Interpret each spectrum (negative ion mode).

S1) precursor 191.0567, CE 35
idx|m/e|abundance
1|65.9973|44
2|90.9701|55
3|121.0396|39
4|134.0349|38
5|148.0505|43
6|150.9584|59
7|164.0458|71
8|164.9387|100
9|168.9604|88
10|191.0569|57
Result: Ion formula probably C8H7N4O2-. This ion alone may not settle the call. Confidence 0.77. The spectrum may be mixed. Elutes at 1406 s.
Peak formulas, by exact mass: 65.9973 C3NO- | 121.0396 C6H5N2O- | 134.0349 C6H4N3O- | 148.0505 C7H6N3O- | 164.0458 C7H6N3O2- | 191.0569 C8H7N4O2- (precursor)

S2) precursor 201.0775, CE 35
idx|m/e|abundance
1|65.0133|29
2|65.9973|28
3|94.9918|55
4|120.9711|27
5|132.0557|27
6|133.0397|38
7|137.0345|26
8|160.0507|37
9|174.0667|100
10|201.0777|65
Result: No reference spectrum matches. Formula: undetermined. Elutes at 1405 s.

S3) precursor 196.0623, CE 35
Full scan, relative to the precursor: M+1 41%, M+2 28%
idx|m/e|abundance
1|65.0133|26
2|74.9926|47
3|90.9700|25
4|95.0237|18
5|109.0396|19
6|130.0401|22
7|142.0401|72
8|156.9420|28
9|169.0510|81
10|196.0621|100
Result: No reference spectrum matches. Formula: undetermined. Neutral losses: HCN to 169.0510. Elutes at 1407 s.

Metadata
Acquired on: Q Exactive
Method: HILIC negative mode DDA
Material: standard mix of compounds in water
Run type: standard
Sample: sample source: Standards; chromatography: HILIC; SeQuant ZIC- pHILIC (150 x 2.1mm,5um)
Data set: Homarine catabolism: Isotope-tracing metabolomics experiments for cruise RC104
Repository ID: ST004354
